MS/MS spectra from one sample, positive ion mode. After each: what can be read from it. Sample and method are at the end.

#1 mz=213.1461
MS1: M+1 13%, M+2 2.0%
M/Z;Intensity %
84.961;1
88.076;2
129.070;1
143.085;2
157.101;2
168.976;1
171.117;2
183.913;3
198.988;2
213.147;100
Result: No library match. No formula scored well. Elutes at 676 s. Energy setting: 32.

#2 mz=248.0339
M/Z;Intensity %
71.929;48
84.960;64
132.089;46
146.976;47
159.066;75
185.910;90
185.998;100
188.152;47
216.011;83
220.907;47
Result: Likely inorganic or metal-containing ion. Elutes at 681 s. Energy setting: 32.

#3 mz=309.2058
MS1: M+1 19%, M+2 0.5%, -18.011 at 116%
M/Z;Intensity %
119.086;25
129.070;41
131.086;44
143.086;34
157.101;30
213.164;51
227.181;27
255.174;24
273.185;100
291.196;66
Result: [M+H-H2O]+ of C18H30O5; probably 2,3-dinor-15-F2t-IsoP, CCCCCC(O)C=CC1C(O)CC(O)C1CC=CCC(=O)O or a near isomer. Elutes at 682 s. Energy setting: 32.
Fragment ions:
291.196 C18H27O3+ loss of H2O
273.185 C18H25O2+ loss of 2 H2O
255.174 C18H23O+ loss of 3 H2O
213.164 C16H21+ loss of C2H8O4
157.101 C12H13+ loss of C6H16O4
143.086 C11H11+ loss of C7H18O4
131.086 C10H11+ loss of C8H18O4
129.070 C10H9+ loss of C8H20O4
119.086 C9H11+ loss of C9H18O4
Possible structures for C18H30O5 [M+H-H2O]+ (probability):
2,3-dinor-15-F2t-IsoP, CCCCCC(O)C=CC1C(O)CC(O)C1CC=CCC(=O)O 47%
something else 53%

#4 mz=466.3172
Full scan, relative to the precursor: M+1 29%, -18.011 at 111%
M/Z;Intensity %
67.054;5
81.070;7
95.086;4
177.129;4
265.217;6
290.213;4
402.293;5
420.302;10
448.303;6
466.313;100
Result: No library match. No formula scored well. Low-mass fragments fit 95.086 C7H11+, 81.070 C6H9+, 67.054 C5H7+. Elutes at 681 s. Energy setting: 32.

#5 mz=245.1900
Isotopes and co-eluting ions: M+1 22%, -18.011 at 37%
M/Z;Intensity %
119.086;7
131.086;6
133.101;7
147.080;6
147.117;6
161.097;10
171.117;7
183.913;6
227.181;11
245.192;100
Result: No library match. No formula scored well. Low-mass fragments fit 171.117 C13H15+, 147.117 C11H15+, 133.101 C10H13+, 131.086 C10H11+, 119.086 C9H11+. Elutes at 676 s. Energy setting: 32.

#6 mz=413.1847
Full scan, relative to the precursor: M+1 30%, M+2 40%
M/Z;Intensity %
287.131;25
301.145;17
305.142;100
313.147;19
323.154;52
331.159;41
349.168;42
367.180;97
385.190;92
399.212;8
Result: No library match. Tentative formulas, best first: C18H29N4O5S+ (88% of fragment height). Mass differences fit CO to 385.190, CH2O2 to 367.180, CH2O2 + H2O to 349.168. Elutes at 678 s. Energy setting: 32.

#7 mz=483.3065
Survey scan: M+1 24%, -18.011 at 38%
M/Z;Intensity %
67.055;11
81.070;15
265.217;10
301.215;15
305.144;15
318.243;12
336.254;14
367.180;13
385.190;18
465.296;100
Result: Tentative composition C25H43N2O7+. Elutes at 679 s. Energy setting: 32.
Fragment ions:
465.296 C25H41N2O6+ loss of H2O
336.254 C20H34NO3+ loss of C5H9NO4
318.243 C20H32NO2+ loss of C5H11NO5
265.217 C17H29O2+
81.070 C6H9+
67.055 C5H7+

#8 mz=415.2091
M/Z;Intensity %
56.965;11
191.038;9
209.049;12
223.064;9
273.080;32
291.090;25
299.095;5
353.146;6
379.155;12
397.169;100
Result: Tentative composition C22H32NaO6+. This ion alone may not settle the call. The spectrum may be mixed. Elutes at 681 s. Energy setting: 32.

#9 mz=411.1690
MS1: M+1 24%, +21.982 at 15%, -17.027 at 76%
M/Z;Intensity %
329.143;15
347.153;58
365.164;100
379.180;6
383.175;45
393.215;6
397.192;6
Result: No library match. Tentative formulas, best first: C18H27N4O5S+ (80% of fragment height). Mass differences fit CO to 383.175, CH2O2 to 365.164, CH2O2 + H2O to 347.153. Elutes at 676 s. Energy setting: 32.

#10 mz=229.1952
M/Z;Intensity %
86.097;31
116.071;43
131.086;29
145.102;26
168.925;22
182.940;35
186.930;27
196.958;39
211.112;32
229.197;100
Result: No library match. No formula scored well. Low-mass fragments fit 145.102 C11H13+, 131.086 C10H11+. The spectrum may be mixed. Elutes at 680 s. Energy setting: 32.

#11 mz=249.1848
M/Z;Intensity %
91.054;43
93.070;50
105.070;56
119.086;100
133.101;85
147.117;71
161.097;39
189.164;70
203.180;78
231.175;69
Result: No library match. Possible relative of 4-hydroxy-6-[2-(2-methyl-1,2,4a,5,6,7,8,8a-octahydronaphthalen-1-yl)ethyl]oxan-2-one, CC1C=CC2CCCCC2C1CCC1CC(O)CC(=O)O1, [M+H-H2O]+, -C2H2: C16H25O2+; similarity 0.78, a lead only. Tentative formulas, best first: C16H25O2+ (92% of fragment height). Under C16H25O2+: main product ions: 231.175 C16H23O+, 203.180 C15H23+, 189.164 C14H21+, 161.097 C11H13O+, 147.117 C11H15+, 133.101 C10H13+, 119.086 C9H11+, 105.070 C8H9+, 93.070 C7H9+, 91.054 C7H7+. Mass differences fit H2O to 231.175, CH2O2 to 203.180, C2H4O2 to 189.164. The spectrum may be mixed. Elutes at 677 s. Energy setting: 32.

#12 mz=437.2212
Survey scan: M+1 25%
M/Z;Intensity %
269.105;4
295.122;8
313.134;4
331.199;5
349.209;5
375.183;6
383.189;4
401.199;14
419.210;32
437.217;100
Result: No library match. No formula scored well. Mass differences fit H2O to 419.210, 2 H2O to 401.199, 3 H2O to 383.189. Elutes at 684 s. Energy setting: 32.

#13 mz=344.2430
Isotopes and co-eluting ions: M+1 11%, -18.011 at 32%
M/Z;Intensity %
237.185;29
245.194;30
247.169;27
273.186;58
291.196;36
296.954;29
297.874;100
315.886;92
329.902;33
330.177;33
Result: Tentative composition C18H34NO5+. Some main peaks are unassigned, so the spectrum may be mixed. Elutes at 677 s. Energy setting: 32.

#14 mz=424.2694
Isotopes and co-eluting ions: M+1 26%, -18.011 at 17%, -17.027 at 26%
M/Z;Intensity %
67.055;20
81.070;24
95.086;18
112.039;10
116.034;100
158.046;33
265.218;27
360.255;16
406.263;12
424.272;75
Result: C23H38NO6+; most likely C23H37NO6 as [M+H]+. No structure assigned. Elutes at 681 s. Energy setting: 32.
Fragment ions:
424.272 C23H38NO6+ (precursor)
360.255 C22H34NO3+ loss of CH2O2 + H2O
158.046 C6H8NO4+
116.034 C4H6NO3+
112.039 C5H6NO2+
95.086 C7H11+
81.070 C6H9+
67.055 C5H7+

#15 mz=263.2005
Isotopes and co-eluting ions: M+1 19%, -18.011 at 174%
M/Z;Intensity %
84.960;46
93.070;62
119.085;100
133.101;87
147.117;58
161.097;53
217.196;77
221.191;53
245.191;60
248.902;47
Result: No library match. No formula scored well. Mass differences fit H2O to 245.191, C2H2O to 221.191. Low-mass fragments fit 147.117 C11H15+, 133.101 C10H13+, 119.085 C9H11+, 93.070 C7H9+. Elutes at 676 s. Energy setting: 32.

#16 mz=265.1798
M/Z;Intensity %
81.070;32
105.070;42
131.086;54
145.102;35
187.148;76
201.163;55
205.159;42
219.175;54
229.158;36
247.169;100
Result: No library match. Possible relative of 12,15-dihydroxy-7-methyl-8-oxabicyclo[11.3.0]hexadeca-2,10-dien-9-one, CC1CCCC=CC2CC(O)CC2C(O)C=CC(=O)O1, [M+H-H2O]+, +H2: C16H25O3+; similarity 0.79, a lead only. Tentative formulas, best first: C16H25O3+ (83% of fragment height). Under C16H25O3+: fragments: 247.169 C16H23O2+, 229.158 C16H21O+, 219.175 C15H23O+, 205.159 C14H21O+, 201.163 C15H21+, 187.148 C14H19+, 145.102 C11H13+, 131.086 C10H11+, 105.070 C8H9+, 81.070 C6H9+. Mass differences fit H2O to 247.169, CH2O2 to 219.175, C2H4O2 to 205.159, CH2O2 + H2O to 201.163. The spectrum may be mixed. Elutes at 683 s. Energy setting: 32.

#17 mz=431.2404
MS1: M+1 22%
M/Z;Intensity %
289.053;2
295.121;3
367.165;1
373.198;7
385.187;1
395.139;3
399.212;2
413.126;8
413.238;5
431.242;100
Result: Tentative composition C23H36NaO6+. This ion alone may not settle the call. Elutes at 679 s. Energy setting: 32.

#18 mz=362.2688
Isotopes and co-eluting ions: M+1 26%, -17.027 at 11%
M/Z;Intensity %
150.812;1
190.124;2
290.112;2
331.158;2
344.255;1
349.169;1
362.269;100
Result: Tentative composition C22H36NO3+. Elutes at 678 s. Energy setting: 32.

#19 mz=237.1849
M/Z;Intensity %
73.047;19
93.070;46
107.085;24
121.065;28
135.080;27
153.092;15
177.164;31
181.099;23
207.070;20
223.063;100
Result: C15H25O2+; most likely C15H24O2 as [M+H]+. No structure assigned. The spectrum may be mixed. Elutes at 683 s. Energy setting: 32.

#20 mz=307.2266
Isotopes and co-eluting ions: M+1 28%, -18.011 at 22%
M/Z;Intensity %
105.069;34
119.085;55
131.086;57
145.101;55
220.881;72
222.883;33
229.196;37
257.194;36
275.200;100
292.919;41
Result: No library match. No formula scored well. Mass differences fit CH4O to 275.200. Low-mass fragments fit 145.101 C11H13+, 131.086 C10H11+, 119.085 C9H11+, 105.069 C8H9+. Elutes at 679 s. Energy setting: 32.

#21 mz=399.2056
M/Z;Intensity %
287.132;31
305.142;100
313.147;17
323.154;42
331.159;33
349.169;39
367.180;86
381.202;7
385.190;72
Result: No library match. Tentative formulas, best first: C17H37O6P2+ (79% of fragment height); C18H31N4O4S+ (82% of fragment height). The first would be C17H36O6P2 as [M+H]+. Under C17H37O6P2+: fragments: 385.190 C16H35O6P2+, 367.180 C16H33O5P2+, 349.169 C16H31O4P2+, 331.159 C16H29O3P2+, 323.154 C14H29O4P2+, 305.142 C14H27O3P2+. Mass differences fit CH4O to 367.180. The spectrum may be mixed. Elutes at 678 s. Energy setting: 32.

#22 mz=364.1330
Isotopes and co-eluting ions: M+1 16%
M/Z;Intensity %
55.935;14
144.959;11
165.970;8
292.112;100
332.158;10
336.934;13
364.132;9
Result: Probably not a sample metabolite as such: iron adduct ion, FeC15H31NO3Cl+. Elutes at 680 s. Energy setting: 32.

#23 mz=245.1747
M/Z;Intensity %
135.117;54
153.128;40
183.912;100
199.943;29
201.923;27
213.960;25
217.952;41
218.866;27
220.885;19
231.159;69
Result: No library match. No formula scored well. Low-mass fragments fit 153.128 C10H17O+. The spectrum may be mixed. Elutes at 679 s. Energy setting: 32.

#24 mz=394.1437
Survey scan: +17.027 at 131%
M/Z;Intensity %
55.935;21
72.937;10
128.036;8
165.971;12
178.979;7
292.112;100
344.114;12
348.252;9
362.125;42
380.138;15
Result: Probably not a sample metabolite as such: iron adduct ion, FeC16H33NO4Cl+. Elutes at 677 s. Energy setting: 32.

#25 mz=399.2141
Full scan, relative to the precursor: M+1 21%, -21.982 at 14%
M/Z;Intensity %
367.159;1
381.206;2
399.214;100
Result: Tentative composition C22H32NaO5+. May be an in-source fragment. Elutes at 676 s. Energy setting: 32.

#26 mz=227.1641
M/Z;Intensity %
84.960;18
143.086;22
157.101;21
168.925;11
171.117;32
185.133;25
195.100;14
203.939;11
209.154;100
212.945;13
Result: C13H23O3+; most likely C13H22O3 as [M+H]+. No structure assigned. The spectrum may be mixed. Elutes at 676 s. Energy setting: 32.
Fragment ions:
209.154 C13H21O2+ loss of H2O
157.101 C12H13+ loss of CH10O3
143.086 C11H11+ loss of C2H12O3

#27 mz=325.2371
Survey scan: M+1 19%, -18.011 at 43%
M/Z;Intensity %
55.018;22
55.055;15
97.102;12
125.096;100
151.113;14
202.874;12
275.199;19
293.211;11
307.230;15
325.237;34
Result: A weak lead: FA 18:3;O2 methyl ester, C19H32O4, [M+H]+. Elutes at 679 s. Energy setting: 32.
Fragment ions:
325.237 C19H33O4+ (precursor)
293.211 C18H29O3+ loss of CH4O
151.113 C10H15O+ loss of C9H18O3
125.096 C8H13O+
97.102 C7H13+
55.055 C4H7+
55.018 C3H3O+

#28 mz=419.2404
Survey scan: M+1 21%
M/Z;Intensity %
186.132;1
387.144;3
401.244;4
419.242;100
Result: Tentative composition C22H36NaO6+. A better scan would help confirm this. Elutes at 676 s. Energy setting: 32.

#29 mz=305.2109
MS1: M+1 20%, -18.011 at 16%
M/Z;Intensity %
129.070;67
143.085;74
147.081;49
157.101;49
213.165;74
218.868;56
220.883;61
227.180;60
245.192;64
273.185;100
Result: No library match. Tentative formulas, best first: C19H29O3+ (62% of fragment height). Under C19H29O3+: peaks explained: 273.185 C18H25O2+, 227.180 C17H23+, 213.165 C16H21+, 157.101 C12H13+, 147.081 C10H11O+, 143.085 C11H11+, 129.070 C10H9+. Mass differences fit CH4O to 273.185. Elutes at 683 s. Energy setting: 32.

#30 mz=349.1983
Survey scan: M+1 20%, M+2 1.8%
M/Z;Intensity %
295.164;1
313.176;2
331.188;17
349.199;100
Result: Tentative composition C18H30NaO5+. A better scan would help confirm this. Elutes at 683 s. Energy setting: 32.
Fragment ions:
349.199 C18H30NaO5+ (precursor)
331.188 C18H28NaO4+ loss of H2O

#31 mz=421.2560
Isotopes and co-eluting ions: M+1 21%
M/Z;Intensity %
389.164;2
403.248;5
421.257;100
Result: Tentative composition C22H38NaO6+. A better scan would help confirm this. Elutes at 682 s. Energy setting: 32.

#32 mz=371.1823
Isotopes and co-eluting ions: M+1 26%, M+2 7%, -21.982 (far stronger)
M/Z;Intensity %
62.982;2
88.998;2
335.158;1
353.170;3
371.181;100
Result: Tentative composition C20H28NaO5+. A better scan would help confirm this. Elutes at 682 s. Energy setting: 32.

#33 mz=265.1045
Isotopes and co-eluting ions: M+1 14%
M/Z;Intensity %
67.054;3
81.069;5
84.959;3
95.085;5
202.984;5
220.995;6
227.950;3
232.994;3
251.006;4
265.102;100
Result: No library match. No formula scored well. Low-mass fragments fit 67.054 C5H7+. Elutes at 681 s. Energy setting: 32.

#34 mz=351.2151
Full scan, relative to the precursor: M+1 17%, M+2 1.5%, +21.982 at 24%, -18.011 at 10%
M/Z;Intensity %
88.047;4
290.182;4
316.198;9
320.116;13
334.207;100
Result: Tentative composition C18H32NaO5+. A better scan would help confirm this. Some main peaks are unassigned, so the spectrum may be mixed. Elutes at 678 s. Energy setting: 32.

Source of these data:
Organism: Homo sapiens
Instrument: Thermo Q Exactive HF-X Orbitrap
Preparation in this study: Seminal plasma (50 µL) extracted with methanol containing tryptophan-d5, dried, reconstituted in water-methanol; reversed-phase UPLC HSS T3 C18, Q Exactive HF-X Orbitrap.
Birth outcome: Not-live birth
Clinical group: normal semen quality
Material: seminal plasma
This injection: seminal quality: NSQ
Project: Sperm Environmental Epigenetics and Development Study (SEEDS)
